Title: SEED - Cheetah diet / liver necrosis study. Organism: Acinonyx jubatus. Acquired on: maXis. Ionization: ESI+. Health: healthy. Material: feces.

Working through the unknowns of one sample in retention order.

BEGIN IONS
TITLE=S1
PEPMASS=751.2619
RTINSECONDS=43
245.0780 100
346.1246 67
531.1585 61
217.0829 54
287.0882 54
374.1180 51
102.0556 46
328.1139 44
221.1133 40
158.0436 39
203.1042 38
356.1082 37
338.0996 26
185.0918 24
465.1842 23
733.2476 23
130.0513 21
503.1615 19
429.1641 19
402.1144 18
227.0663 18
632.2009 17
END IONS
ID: By mass alone: 102.0556 C4H8NO2+. Formula: undetermined. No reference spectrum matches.

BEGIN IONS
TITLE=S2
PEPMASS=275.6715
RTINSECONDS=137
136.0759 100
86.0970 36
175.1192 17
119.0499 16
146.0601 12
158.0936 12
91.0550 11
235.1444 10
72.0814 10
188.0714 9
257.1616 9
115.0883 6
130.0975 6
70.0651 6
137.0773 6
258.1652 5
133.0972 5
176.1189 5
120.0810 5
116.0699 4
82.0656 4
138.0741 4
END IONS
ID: By mass alone: 72.0814 C4H10N+, 70.0651 C4H8N+. Formula: undetermined. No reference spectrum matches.

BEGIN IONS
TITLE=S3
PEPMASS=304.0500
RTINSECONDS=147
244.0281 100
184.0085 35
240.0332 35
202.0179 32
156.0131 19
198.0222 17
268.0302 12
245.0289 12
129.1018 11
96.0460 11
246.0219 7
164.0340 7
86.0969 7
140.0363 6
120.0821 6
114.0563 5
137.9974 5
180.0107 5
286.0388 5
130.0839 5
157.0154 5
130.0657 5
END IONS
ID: Losses from the precursor: 2 H2O to 268.0302. By mass alone: 86.0969 C5H12N+. Formula: undetermined. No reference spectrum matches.

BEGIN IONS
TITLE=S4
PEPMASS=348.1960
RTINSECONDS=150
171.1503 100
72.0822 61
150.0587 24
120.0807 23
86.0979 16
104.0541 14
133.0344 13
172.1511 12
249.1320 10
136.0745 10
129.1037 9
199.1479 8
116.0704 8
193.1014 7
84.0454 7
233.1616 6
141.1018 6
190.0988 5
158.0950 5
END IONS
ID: By mass alone: 171.1503 C9H19N2O+, 120.0807 C8H10N+, 116.0704 C5H10NO2+, 84.0454 C4H6NO+. Often a marker: 120.0807 (phenylalanine immonium); isomers are possible. Formula: undetermined. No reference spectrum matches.

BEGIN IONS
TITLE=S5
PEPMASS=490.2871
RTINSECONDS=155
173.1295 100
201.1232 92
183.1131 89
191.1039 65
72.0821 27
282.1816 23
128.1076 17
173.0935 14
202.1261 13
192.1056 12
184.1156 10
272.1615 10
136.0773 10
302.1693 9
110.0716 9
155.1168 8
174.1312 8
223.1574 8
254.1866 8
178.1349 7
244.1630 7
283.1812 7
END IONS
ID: Best ion formula, uncertain: C21H40N5O8+. Likely class: Carboxylic acids and derivatives.
Peak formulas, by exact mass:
  302.1693 = C8H24N5O7+
  283.1812 = C18H23N2O+
  282.1816 = C14H24N3O3+
  272.1615 = C12H22N3O4+
  254.1866 = C13H24N3O2+
  201.1232 = C9H17N2O3+
  191.1039 = C7H15N2O4+
  183.1131 = C9H15N2O2+
  178.1349 = C10H16N3+
  173.1295 = C8H17N2O2+
  173.0935 = C7H13N2O3+
  128.1076 = C7H14NO+
  110.0716 = C5H8N3+

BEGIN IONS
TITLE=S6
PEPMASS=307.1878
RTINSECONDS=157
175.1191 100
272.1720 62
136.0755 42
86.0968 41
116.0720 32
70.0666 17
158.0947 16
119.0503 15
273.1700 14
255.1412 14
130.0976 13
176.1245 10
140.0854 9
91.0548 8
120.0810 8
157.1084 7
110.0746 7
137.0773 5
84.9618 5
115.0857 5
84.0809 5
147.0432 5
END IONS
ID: By mass alone: 157.1084 C6H13N4O+, 130.0976 C5H12N3O+, 120.0810 C8H10N+, 91.0548 C7H7+, 86.0968 C5H12N+, 84.0809 C5H10N+. Often a marker: 86.0968 (leucine or isoleucine immonium); isomers are possible. Formula: undetermined. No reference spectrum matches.

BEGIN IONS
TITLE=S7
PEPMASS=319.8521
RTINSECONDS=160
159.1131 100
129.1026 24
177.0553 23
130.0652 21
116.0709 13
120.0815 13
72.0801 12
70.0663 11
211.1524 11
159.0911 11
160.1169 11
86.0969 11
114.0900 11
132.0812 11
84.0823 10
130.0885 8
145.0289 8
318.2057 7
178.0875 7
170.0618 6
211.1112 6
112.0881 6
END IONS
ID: By mass alone: 116.0709 C5H10NO2+, 86.0969 C5H12N+. Formula: undetermined. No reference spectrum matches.

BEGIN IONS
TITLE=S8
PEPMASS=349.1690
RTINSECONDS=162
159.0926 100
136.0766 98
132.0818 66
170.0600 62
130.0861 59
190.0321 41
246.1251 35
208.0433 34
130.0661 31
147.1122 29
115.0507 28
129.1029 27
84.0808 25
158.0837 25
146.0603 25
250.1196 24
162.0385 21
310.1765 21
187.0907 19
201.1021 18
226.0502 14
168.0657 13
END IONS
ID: By mass alone: 159.0926 C10H11N2+, 136.0766 C8H10NO+, 132.0818 C9H10N+, 130.0661 C9H8N+, 129.1029 C6H13N2O+, 115.0507 C4H7N2O2+, 84.0808 C5H10N+. Often a marker: 159.0926 (tryptophan immonium), 136.0766 (tyrosine immonium), 130.0661 (indole methylene); isomers are possible. Ranked ion formulas (unconfirmed): C17H25N4O2S+, score 0.11. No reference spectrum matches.

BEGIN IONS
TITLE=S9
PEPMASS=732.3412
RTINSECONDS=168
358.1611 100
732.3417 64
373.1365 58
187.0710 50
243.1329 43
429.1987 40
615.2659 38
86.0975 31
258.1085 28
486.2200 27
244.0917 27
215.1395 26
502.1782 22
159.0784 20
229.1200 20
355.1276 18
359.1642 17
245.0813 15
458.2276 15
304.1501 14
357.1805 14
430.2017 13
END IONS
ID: By mass alone: 86.0975 C5H12N+. Often a marker: 86.0975 (leucine or isoleucine immonium); isomers are possible. Formula: undetermined. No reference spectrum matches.

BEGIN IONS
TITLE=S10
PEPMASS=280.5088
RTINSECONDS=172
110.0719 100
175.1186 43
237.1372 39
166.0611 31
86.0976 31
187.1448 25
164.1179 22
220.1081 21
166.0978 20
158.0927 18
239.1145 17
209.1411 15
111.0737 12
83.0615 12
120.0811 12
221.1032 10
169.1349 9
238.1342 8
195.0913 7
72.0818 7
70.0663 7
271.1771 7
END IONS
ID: Formula: undetermined. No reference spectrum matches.

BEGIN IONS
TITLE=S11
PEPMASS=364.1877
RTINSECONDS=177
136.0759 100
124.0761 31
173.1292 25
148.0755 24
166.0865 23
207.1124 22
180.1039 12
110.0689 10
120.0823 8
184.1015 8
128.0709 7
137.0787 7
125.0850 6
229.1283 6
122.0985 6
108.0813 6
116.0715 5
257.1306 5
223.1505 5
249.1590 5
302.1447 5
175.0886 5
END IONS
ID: Best ion formula, uncertain: C18H26N3O5+.
Peak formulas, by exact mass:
  257.1306 = C15H17N2O2+
  173.1292 = C8H17N2O2+
  166.0865 = C9H12NO2+
  148.0755 = C9H10NO+
  136.0759 = C8H10NO+
  128.0709 = C6H10NO2+
  124.0761 = C7H10NO+
  116.0715 = C5H10NO2+
  108.0813 = C7H10N+

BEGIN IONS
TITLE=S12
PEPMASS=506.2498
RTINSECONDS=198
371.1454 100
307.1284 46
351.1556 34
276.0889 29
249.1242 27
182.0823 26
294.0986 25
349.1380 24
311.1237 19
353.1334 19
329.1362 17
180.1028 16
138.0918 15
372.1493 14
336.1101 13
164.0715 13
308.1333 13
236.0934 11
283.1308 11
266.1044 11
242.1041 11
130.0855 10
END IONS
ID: By mass alone: 138.0918 C8H12NO+. Formula: undetermined. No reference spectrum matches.

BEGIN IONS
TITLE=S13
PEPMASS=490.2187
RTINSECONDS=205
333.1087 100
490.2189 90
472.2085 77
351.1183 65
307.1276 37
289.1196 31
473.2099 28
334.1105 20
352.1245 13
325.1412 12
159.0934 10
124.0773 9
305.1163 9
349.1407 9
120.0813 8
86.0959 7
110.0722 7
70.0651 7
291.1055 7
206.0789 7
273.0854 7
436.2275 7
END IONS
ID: Losses from the precursor: H2O to 472.2085. By mass alone: 120.0813 C8H10N+, 70.0651 C4H8N+. Formula: undetermined. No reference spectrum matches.

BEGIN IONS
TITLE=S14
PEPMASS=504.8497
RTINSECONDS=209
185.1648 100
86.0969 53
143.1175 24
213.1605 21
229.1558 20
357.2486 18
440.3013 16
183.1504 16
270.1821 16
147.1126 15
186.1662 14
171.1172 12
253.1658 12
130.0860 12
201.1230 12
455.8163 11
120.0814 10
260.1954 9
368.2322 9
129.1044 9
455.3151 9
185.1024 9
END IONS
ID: By mass alone: 171.1172 C13H15+, 147.1126 C6H15N2O2+, 120.0814 C8H10N+, 86.0969 C5H12N+. Often a marker: 86.0969 (leucine or isoleucine immonium); isomers are possible. Formula: undetermined. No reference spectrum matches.

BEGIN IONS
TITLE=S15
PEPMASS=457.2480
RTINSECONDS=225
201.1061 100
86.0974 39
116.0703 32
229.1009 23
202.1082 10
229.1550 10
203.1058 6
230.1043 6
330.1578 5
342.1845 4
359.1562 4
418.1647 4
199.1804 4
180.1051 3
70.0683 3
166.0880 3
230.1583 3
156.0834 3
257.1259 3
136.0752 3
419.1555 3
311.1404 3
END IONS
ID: By mass alone: 116.0703 C5H10NO2+, 86.0974 C5H12N+. Often a marker: 86.0974 (leucine or isoleucine immonium); isomers are possible. Formula: undetermined. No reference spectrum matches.

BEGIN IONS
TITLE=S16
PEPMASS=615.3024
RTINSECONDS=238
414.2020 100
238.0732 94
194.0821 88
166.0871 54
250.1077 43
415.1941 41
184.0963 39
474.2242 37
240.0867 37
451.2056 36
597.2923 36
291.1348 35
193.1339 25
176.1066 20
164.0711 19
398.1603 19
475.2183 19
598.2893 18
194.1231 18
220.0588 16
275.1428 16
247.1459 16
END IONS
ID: C31H43N4O9+; most likely C31H42N4O9 as [M+H]+. No structure assigned.
Peak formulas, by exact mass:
  597.2923 = C31H41N4O8+ loss of H2O
  475.2183 = C23H31N4O7+
  474.2242 = C24H32N3O7+
  398.1603 = C22H24NO6+
  291.1348 = C15H19N2O4+
  250.1077 = C13H16NO4+
  247.1459 = C14H19N2O2+
  240.0867 = C11H14NO5+
  194.0821 = C10H12NO3+
  193.1339 = C11H17N2O+
  184.0963 = C7H12N4O2+•
  176.1066 = C9H12N4+•
  166.0871 = C9H12NO2+
  164.0711 = C9H10NO2+

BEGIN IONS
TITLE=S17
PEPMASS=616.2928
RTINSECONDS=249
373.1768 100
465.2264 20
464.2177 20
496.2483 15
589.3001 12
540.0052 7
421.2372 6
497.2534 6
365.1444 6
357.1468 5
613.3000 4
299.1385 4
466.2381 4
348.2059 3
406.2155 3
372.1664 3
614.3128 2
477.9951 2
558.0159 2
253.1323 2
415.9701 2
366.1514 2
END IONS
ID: Ranked ion formulas (unconfirmed): C33H46NO8S+, score 0.08. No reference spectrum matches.

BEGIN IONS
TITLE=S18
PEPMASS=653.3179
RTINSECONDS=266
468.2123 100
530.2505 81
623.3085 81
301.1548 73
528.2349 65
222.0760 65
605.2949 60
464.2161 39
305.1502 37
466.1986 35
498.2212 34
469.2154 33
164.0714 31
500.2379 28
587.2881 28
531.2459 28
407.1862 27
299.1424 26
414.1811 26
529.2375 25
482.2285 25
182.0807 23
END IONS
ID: Losses from the precursor: CH2O to 623.3085. Formula: undetermined. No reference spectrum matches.

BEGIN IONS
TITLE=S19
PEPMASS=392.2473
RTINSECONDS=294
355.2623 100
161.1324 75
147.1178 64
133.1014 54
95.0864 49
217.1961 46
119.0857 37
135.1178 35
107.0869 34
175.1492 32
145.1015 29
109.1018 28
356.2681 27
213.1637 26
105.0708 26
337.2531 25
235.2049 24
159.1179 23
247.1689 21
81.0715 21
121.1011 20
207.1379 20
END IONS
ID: By mass alone: 161.1324 C12H17+, 159.1179 C12H15+, 147.1178 C11H15+, 145.1015 C11H13+, 135.1178 C10H15+, 133.1014 C10H13+, 121.1011 C9H13+, 119.0857 C9H11+, 109.1018 C8H13+, 105.0708 C8H9+, 95.0864 C7H11+. Ranked ion formulas (unconfirmed): C22H35ClN3O+, score 0.12. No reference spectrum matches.

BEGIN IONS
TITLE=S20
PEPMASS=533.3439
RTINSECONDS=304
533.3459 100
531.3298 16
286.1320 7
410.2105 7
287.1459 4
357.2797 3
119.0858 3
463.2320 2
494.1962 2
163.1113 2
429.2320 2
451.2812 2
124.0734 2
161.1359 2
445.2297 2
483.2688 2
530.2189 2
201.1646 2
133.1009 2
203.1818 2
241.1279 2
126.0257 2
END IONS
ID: By mass alone: 133.1009 C10H13+, 119.0858 C9H11+. Formula: undetermined. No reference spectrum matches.

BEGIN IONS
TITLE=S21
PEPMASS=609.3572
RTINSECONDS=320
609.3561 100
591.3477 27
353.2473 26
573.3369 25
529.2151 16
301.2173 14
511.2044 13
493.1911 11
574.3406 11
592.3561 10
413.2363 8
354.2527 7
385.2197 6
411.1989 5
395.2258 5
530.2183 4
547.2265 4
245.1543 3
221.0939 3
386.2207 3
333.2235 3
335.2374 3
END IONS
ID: Losses from the precursor: H2O to 591.3477, 2 H2O to 573.3369. Formula: undetermined. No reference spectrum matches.

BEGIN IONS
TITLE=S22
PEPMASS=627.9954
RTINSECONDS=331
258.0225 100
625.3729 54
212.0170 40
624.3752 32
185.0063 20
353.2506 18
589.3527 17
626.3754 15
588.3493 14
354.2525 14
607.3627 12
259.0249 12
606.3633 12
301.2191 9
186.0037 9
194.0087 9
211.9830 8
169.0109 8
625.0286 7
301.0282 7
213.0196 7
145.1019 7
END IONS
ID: By mass alone: 145.1019 C11H13+. Formula: undetermined. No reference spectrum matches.
